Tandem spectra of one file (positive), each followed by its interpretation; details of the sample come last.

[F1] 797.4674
85.0284 → 32 C4H5O2+, 91.0390 → 18 C3H7O3+, 95.0854 → 40 C7H11+, 97.0283 → 16 C5H5O2+, 107.0854 → 19 C8H11+, 109.1011 → 40 C8H13+, 111.0803 → 12 C7H11O+, 119.0854 → 15 C9H11+, 121.1010 → 21 C9H13+, 123.1167 → 13 C9H15+
127.0389 → 16 C6H7O3+, 133.1010 → 17 C10H13+, 135.1167 → 23 C10H15+, 141.0180 → 100 C6H5O4+, 145.0494 → 20 C6H9O4+, 147.1165 → 17 C11H15+, 149.1325 → 22 C11H17+, 159.0287 → 18 C6H7O5+, 161.1324 → 20 C12H17+, 163.0600 → 23 C6H11O5+
163.1480 → 23 C12H19+, 175.1479 → 19 C13H19+, 177.1636 → 22 C13H21+, 187.1480 → 13 C14H19+, 189.1635 → 24 C14H21+, 201.1635 → 19 C15H21+, 203.1793 → 44 C15H23+, 215.1795 → 18 C16H23+, 217.1951 → 22 C16H25+, 219.1743 → 13 C15H23O+
229.1949 → 16 C17H25+, 247.2055 → 14 C17H27O+, 405.3511 → 12 C30H45+, 423.3618 → 60 C30H47O+, 424.3654 → 19, 441.3721 → 39 C30H49O2+
Interpretation: Tentatively Soyasaponin III, CC1(C)CC(O)C2(C)CCC3(C)C(=CCC4C5(C)CCC(OC6OC(C(=O)O)C(O)C(O)C6OC6OC(CO)C(O)C(O)C6O)C(C)(CO)C5CCC43C)C2C1 or a related isomer (C42H68O14, [M+H]+). RT 266 s.
Ranked candidates for C42H68O14 [M+H]+: 0.29 Soyasaponin III, CC1(C)CC(O)C2(C)CCC3(C)C(=CCC4C5(C)CCC(OC6OC(C(=O)O)C(O)C(O)C6OC6OC(CO)C(O)C(O)C6O)C(C)(CO)C5CCC43C)C2C1 | 0.71 something else

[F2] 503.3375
81.0701 → 45 C6H9+, 93.0698 → 22 C7H9+, 95.0854 → 100 C7H11+, 105.0698 → 31 C8H9+, 107.0855 → 46 C8H11+, 109.1013 → 65 C8H13+, 119.0853 → 48 C9H11+, 121.1012 → 62 C9H13+, 123.1167 → 26 C9H15+, 133.1009 → 47 C10H13+
135.1166 → 32 C10H15+, 145.1009 → 42 C11H13+, 147.1170 → 57 C11H15+, 148.0038 → 93, 157.1010 → 22 C12H13+, 159.1170 → 47 C12H15+, 161.1325 → 55 C12H17+, 171.1171 → 25 C13H15+, 173.1325 → 60 C13H17+, 175.1483 → 48 C13H19+
185.1328 → 29 C14H17+, 187.1478 → 56 C14H19+, 189.1635 → 34 C14H21+, 199.1472 → 25 C15H19+, 201.1635 → 43 C15H21+, 219.1379 → 25 C14H19O2+, 221.1539 → 39 C14H21O2+, 229.1585 → 26 C16H21O+, 233.1539 → 40 C15H21O2+, 247.1698 → 28 C16H23O2+
379.2241 → 28, 421.3088 → 44 C29H41O2+ (CH6O4 lost), 439.3210 → 27 C29H43O3+ (CH2O2 + H2O lost), 449.3043 → 53 C30H41O3+ (3 H2O lost), 467.3163 → 71 C30H43O4+ (2 H2O lost), 468.3183 → 22
Interpretation: C30H47O6+; most likely C30H46O6 as [M+H]+. No structure assigned. RT 267 s.

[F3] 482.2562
69.0701 → 3, 75.0265 → 7 C3H7S+, 81.0702 → 7 C6H9+, 95.0855 → 9 C7H11+, 97.1011 → 3, 107.0857 → 4 C8H11+, 109.1011 → 10 C8H13+, 119.0855 → 3, 121.1013 → 4 C9H13+, 123.1167 → 5 C9H15+
126.0219 → 45 C2H8NO3S+, 133.1009 → 3, 147.1167 → 4, 149.1322 → 3, 151.0753 → 100 C9H11O2+, 152.0788 → 10, 163.1477 → 3, 165.0909 → 3, 177.0905 → 7 C11H13O2+, 189.0909 → 3
189.1636 → 5 C14H21+, 191.1067 → 32 C12H15O2+, 192.1097 → 3, 201.1634 → 3, 205.1224 → 8 C13H17O2+, 207.1744 → 8 C14H23O+, 219.1744 → 5 C15H23O+, 250.1100 → 3, 332.1887 → 18 C16H30NO4S+, 333.1913 → 3
339.2309 → 3, 344.1893 → 6 C17H30NO4S+, 357.2422 → 5 C23H33O3+, 428.2960 → 3, 447.3452 → 3, 482.2534 → 3 C25H40NO6S+ precursor
Interpretation: C25H40NO6S+; most likely C25H39NO6S as [M+H]+. No structure assigned. RT 267 s.
Ranked candidates for C25H39NO6S [M+H]+: 0.15 CC(=CCCC1(C)CCc2cc(O)c(C)c(C)c2O1)CCCC(C)C(=O)NCCS(=O)(=O)O (in silico) | 0.85 something else

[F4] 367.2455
51.9939 → 1, 53.0571 → 1, 59.0836 → 1, 69.0703 → 1 C5H9+, 72.0809 → 1, 79.0543 → 1 C6H7+, 81.0700 → 1 C6H9+, 85.0284 → 11 C4H5O2+, 86.0966 → 1, 90.9768 → 1
93.0693 → 2 C7H9+, 95.0856 → 4 C7H11+, 107.0854 → 2 C8H11+, 109.1012 → 1 C8H13+, 119.0852 → 2 C9H11+, 121.0645 → 1 C8H9O+, 121.1015 → 2 C9H13+, 130.0497 → 2, 147.1167 → 2 C11H15+, 203.1791 → 1
210.1447 → 1, 288.8928 → 1, 367.2450 → 100 C19H36NaO5+ precursor
Interpretation: Best ion formula, uncertain: C19H36NaO5+. A better scan would help confirm this. RT 268 s.
Ranked candidates for C19H36O5 [M+Na]+: 0.18 bempedoic acid, CC(C)(CCCCCC(O)CCCCCC(C)(C)C(=O)O)C(=O)O | 0.82 something else

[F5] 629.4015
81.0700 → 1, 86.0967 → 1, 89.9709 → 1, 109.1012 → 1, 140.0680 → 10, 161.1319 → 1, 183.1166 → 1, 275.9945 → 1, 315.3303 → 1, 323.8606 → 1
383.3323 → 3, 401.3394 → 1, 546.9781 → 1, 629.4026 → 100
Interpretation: Composition C35H58NaO8+; not identified further. This ion alone may not settle the call. RT 269 s.

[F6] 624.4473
73.0286 → 16 C3H5O2+, 81.0700 → 14 C6H9+, 95.0854 → 37 C7H11+, 107.0855 → 17 C8H11+, 109.1011 → 25 C8H13+, 115.0388 → 16 C5H7O3+, 119.0855 → 19 C9H11+, 121.1011 → 23 C9H13+, 133.1015 → 26 C10H13+, 135.1163 → 20 C10H15+
145.1013 → 19 C11H13+, 147.1164 → 22 C11H15+, 149.1324 → 33 C11H17+, 159.1167 → 30 C12H15+, 161.1330 → 24 C12H17+, 163.1481 → 14 C12H19+, 173.1325 → 16 C13H17+, 175.1481 → 33 C13H19+, 177.1634 → 43 C13H21+, 187.1482 → 21 C14H19+
189.1636 → 48 C14H21+, 201.1634 → 29 C15H21+, 203.1795 → 18 C15H23+, 205.1589 → 17 C14H21O+, 207.1745 → 49 C14H23O+, 215.1797 → 38 C16H23+, 219.1743 → 15 C15H23O+, 233.1899 → 16 C16H25O+, 381.3148 → 16, 409.3462 → 15
421.3462 → 55, 422.3491 → 16, 439.3570 → 100, 440.3624 → 32, 457.3670 → 49 C30H49O3+, 458.3694 → 17
Interpretation: C35H62NO8+; most likely C35H58O8 as [M+NH4]+. No structure assigned. RT 269 s.
Ranked candidates for C35H58O8 [M+NH4]+: 0.13 CC1(C)CC2C3=CCC4C5(C)CCC(O)C(C)(CO)C5CCC4(C)C3(C)CCC2(C)C(OC2OCC(O)C(O)C2O)C1O | 0.05 CC1(C)CC2C3=CCC4C5(C)CCC(O)C(C)(CO)C5CCC4(C)C3(C)CCC2(C)C(O)C1OC1OCC(O)C(O)C1O | 0.82 something else

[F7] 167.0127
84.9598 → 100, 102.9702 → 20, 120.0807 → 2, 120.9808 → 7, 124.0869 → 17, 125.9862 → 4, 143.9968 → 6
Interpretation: Reads as calcium adduct ion (CaC5H7N2O2+). RT 271 s.

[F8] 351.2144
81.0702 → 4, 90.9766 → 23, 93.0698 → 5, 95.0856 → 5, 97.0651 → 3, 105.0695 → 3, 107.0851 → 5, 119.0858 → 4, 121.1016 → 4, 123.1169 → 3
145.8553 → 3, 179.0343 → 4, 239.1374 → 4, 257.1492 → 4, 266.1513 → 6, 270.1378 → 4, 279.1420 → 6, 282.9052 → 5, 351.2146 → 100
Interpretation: Composition C20H31O5+; not identified further. A better scan would help confirm this. RT 273 s.

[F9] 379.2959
67.0546 → 17 C5H7+, 69.0702 → 31 C5H9+, 70.0655 → 28 C4H8N+, 72.0811 → 76 C4H10N+, 79.0543 → 33 C6H7+, 81.0700 → 44 C6H9+, 85.0283 → 22 C4H5O2+, 91.0543 → 15 C7H7+, 93.0699 → 37 C7H9+, 95.0856 → 38 C7H11+
105.0696 → 14 C8H9+, 107.0854 → 14 C8H11+, 109.1011 → 30 C8H13+, 119.0856 → 34 C9H11+, 121.1011 → 26 C9H13+, 126.0913 → 12 C7H12NO+, 129.0692 → 11 C10H9+, 133.1011 → 15 C10H13+, 135.1169 → 14 C10H15+, 161.1314 → 14
171.0803 → 11 C12H11O+, 171.1163 → 13 C13H15+, 185.0957 → 41 C13H13O+, 203.1803 → 11 C15H23+, 255.1741 → 100, 256.1769 → 14, 263.2370 → 13 C18H31O+, 272.1995 → 10, 305.2966 → 11 C20H37N2+ (C2H2O3 lost), 326.2472 → 31 C22H32NO+ (2 H2O + NH3 lost)
332.3057 → 10, 343.2736 → 14 C22H35N2O+ (2 H2O lost), 344.2585 → 15 C22H34NO2+ (H2O + NH3 lost), 361.2827 → 64, 362.2899 → 11, 379.2906 → 15
Interpretation: C22H39N2O3+; most likely C22H38N2O3 as [M+H]+. No structure assigned. RT 273 s.

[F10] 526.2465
81.0700 → 4 C6H9+, 93.0698 → 2, 95.0857 → 6 C7H11+, 105.0698 → 2, 107.0854 → 4 C8H11+, 109.1012 → 4, 123.1167 → 7 C9H15+, 126.0219 → 10 C2H8NO3S+, 140.0682 → 3, 151.0752 → 6 C9H11O2+
154.0624 → 2, 161.1322 → 3, 169.0861 → 4 C9H13O3+, 182.0573 → 2, 197.0808 → 100 C10H13O4+, 198.0842 → 10, 205.1594 → 2, 206.0487 → 2, 231.1014 → 5 C14H15O3+, 235.0968 → 2
237.1123 → 5 C13H17O4+, 263.1275 → 3, 275.1281 → 2, 276.1256 → 3
Interpretation: Best ion formula, uncertain: C26H40NO8S+. A better scan would help confirm this. RT 274 s.
Ranked candidates for C26H39NO8S [M+H]+: 0.10 COc1c(O)c(C)c(CC=C(C)CCC=C(C)CCC=C(C)C(=O)NCCS(=O)(=O)O)c(O)c1OC (in silico) | 0.90 something else

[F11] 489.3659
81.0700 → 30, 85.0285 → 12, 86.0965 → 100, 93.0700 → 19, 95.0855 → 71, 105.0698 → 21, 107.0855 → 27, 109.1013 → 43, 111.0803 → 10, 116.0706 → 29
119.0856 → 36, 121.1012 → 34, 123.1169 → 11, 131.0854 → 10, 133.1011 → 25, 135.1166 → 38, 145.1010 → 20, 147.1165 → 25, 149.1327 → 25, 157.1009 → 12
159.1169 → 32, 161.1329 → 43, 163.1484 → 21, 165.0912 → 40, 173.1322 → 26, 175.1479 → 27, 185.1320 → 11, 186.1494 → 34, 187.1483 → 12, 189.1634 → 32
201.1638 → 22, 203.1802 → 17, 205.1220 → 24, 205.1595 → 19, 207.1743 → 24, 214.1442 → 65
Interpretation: Small ions: 173.1322 C13H17+, 163.1484 C12H19+, 161.1329 C12H17+, 159.1169 C12H15+, 157.1009 C12H13+, 149.1327 C11H17+, 147.1165 C11H15+, 145.1010 C11H13+, 135.1166 C10H15+, 133.1011 C10H13+, 131.0854 C10H11+, 123.1169 C9H15+, 121.1012 C9H13+, 119.0856 C9H11+, 116.0706 C5H10NO2+, 109.1013 C8H13+, 107.0855 C8H11+, 105.0698 C8H9+, 95.0855 C7H11+, 93.0700 C7H9+, 86.0965 C5H12N+, 85.0285 C4H5O2+, 81.0700 C6H9+. Commonly read as 86.0965 (leucine or isoleucine immonium), though other structures fit. Candidate ion formulas, none certain: C29H49N2O4+ (100% of fragment height). RT 275 s.

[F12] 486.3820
60.0812 → 12 C3H10N+, 67.0547 → 4, 69.0703 → 6 C5H9+, 81.0700 → 12 C6H9+, 85.0285 → 100 C4H5O2+, 90.9767 → 3, 93.0699 → 5 C7H9+, 95.0855 → 16 C7H11+, 105.0695 → 2, 107.0853 → 8 C8H11+
109.1011 → 9 C8H13+, 119.0855 → 3, 121.1013 → 8 C9H13+, 123.1166 → 4, 133.1012 → 6 C10H13+, 135.1170 → 5 C10H15+, 144.1020 → 3, 145.0495 → 10 C6H9O4+, 147.1171 → 2, 149.1321 → 2
159.1169 → 4, 161.1327 → 3, 173.1329 → 3, 175.1480 → 2, 414.3077 → 3, 443.3114 → 15, 486.3793 → 75 C27H52NO6+ precursor
Interpretation: C27H52NO6+; most likely C27H51NO6 as [M+H]+. No structure assigned. RT 275 s.
Ranked candidates for C27H51NO6 [M+H]+: 0.04 CCCCC(CC)CC=CC(O)(CC)CC(CC)C(O)CC(=O)OC(CC(=O)[O-])C[N+](C)(C)C (in silico) | 0.96 something else

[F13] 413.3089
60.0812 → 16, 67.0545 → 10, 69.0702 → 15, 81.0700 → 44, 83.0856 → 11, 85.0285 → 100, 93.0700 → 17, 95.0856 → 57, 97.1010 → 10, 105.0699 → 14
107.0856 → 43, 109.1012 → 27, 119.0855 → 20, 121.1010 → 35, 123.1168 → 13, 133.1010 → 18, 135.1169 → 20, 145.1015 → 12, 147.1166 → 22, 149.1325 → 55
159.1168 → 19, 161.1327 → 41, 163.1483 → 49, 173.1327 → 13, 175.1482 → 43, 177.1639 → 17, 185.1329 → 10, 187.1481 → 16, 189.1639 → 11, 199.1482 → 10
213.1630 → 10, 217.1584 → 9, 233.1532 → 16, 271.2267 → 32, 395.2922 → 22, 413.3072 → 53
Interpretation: Best ion formula, uncertain: C23H42NO5+. What was isolated is the M+1 isotope of that ion. RT 275 s.

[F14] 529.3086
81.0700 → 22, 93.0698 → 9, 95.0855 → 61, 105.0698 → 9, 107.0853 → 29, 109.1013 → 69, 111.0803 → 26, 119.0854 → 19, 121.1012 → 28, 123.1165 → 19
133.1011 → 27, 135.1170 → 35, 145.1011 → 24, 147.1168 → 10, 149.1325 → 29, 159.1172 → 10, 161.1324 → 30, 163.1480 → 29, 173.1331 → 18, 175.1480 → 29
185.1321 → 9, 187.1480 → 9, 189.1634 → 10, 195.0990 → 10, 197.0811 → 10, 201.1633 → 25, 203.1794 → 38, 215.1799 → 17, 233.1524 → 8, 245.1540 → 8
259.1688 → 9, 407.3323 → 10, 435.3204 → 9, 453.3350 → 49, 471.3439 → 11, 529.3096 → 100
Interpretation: Small ions: 173.1331 C13H17+, 163.1480 C12H19+, 161.1324 C12H17+, 159.1172 C12H15+, 149.1325 C11H17+, 147.1168 C11H15+, 145.1011 C11H13+, 135.1170 C10H15+, 133.1011 C10H13+, 123.1165 C9H15+, 121.1012 C9H13+, 119.0854 C9H11+, 109.1013 C8H13+, 107.0853 C8H11+, 105.0698 C8H9+, 95.0855 C7H11+, 93.0698 C7H9+, 81.0700 C6H9+. Candidate ion formulas, none certain: C30H45N2O4S+ (100% of fragment height). RT 276 s.

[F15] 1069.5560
71.0130 → 13 C3H3O2+, 71.0494 → 31 C4H7O+, 81.0700 → 13 C6H9+, 85.0285 → 92 C4H5O2+, 95.0854 → 38 C7H11+, 101.0233 → 20 C4H5O3+, 107.0854 → 17 C8H11+, 109.1011 → 29 C8H13+, 111.0439 → 11 C6H7O2+, 119.0854 → 13 C9H11+
121.1011 → 18 C9H13+, 123.1167 → 14 C9H15+, 127.0388 → 59 C6H7O3+, 129.0544 → 23 C6H9O3+, 133.1010 → 15 C10H13+, 135.1167 → 17 C10H15+, 141.0181 → 38 C6H5O4+, 145.0494 → 96 C6H9O4+, 147.1166 → 16 C11H15+, 149.1324 → 18 C11H17+
159.1168 → 12 C12H15+, 161.1325 → 18 C12H17+, 163.1480 → 15 C12H19+, 175.1480 → 16 C13H19+, 177.1636 → 24 C13H21+, 187.1480 → 12 C14H19+, 189.1635 → 23 C14H21+, 191.1791 → 13 C14H23+, 201.1635 → 33 C15H21+, 203.1793 → 30 C15H23+
215.1794 → 15 C16H23+, 217.1950 → 31 C16H25+, 229.1949 → 13 C17H25+, 405.3512 → 26 C30H45+, 423.3618 → 100 C30H47O+, 424.3650 → 26
Interpretation: [M+H]+ of C54H84O21; probably Soyasaponin bg, CC1=C(O)C(=O)CC(OC2CC(C)(C)CC3C4=CCC5C6(C)CCC(OC7OC(C(=O)O)C(O)C(O)C7OC7OC(CO)C(O)C(O)C7OC7OC(C)C(O)C(O)C7O)C(C)(CO)C6CCC5(C)C4(C)CCC23C)O1 or a near isomer. RT 277 s.
Ranked candidates: 0.21 Soyasaponin bg, CC1=C(O)C(=O)CC(OC2CC(C)(C)CC3C4=CCC5C6(C)CCC(OC7OC(C(=O)O)C(O)C(O)C7OC7OC(CO)C(O)C(O)C7OC7OC(C)C(O)C(O)C7O)C(C)(CO)C6CCC5(C)C4(C)CCC23C)O1 as [M+H]+ | 0.03 Primulic acid, CC1OC(OC2C(OC3CCC4(C)C(CCC5(C)C4CC=C4C6CC(C)(C)CCC6(CO)C(O)CC45C)C3(C)C)OC(C(=O)O)C(OC3OC(COC4OC(CO)C(O)C(O)C4O)C(O)C(O)C3O)C2O)C(O)C(O)C1O as [M+H-2H2O]+ | 0.76 something else

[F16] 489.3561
60.0813 → 19, 69.0701 → 14 C5H9+, 81.0700 → 29 C6H9+, 85.0285 → 100 C4H5O2+, 93.0700 → 17 C7H9+, 95.0856 → 54 C7H11+, 97.1010 → 13 C7H13+, 105.0699 → 13 C8H9+, 107.0856 → 26 C8H11+, 109.1014 → 46 C8H13+
111.0804 → 19 C7H11O+, 119.0855 → 23 C9H11+, 121.1011 → 40 C9H13+, 123.1168 → 20 C9H15+, 133.1009 → 26 C10H13+, 135.1162 → 21 C10H15+, 145.1014 → 16 C11H13+, 147.1172 → 21 C11H15+, 149.1324 → 23 C11H17+, 159.1167 → 20 C12H15+
161.1325 → 26 C12H17+, 163.1480 → 21 C12H19+, 173.1324 → 23 C13H17+, 175.1482 → 23 C13H19+, 177.1633 → 22 C13H21+, 187.1484 → 23 C14H19+, 189.1632 → 22 C14H21+, 201.1631 → 20 C15H21+, 203.1797 → 26 C15H23+, 207.1746 → 16 C14H23O+
215.1794 → 15 C16H23+, 233.1540 → 18 C15H21O2+, 375.1830 → 11, 393.1925 → 12, 435.3257 → 11 C30H43O2+ (3 H2O lost), 453.3355 → 16 C30H45O3+ (2 H2O lost)
Interpretation: C30H49O5+; most likely C30H48O5 as [M+H]+. No structure assigned. RT 278 s.

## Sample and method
Sample origin: Mus musculus
Instrument: Q Exactive
Study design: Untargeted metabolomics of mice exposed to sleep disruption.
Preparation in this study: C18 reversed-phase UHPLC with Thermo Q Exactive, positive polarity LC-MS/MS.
Strain: C57BL/6N
Treatment: sleep disruption (group not specified)
Method: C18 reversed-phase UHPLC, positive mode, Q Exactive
Project: ONR MouseStudy
